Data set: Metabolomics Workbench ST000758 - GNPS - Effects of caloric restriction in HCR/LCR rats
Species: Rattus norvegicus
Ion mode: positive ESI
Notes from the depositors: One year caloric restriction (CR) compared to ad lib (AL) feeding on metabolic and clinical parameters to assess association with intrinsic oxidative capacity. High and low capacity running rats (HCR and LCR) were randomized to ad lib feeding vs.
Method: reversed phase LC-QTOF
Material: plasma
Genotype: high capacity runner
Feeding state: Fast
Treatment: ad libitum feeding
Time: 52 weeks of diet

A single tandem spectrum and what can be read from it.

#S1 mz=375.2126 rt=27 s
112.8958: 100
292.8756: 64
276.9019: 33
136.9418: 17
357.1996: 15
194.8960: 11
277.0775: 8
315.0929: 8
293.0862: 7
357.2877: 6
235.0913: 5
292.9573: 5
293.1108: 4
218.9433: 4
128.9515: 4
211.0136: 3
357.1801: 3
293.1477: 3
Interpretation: Tentative composition C20H32NaO5+. Another ion of the same compound would help confirm this.
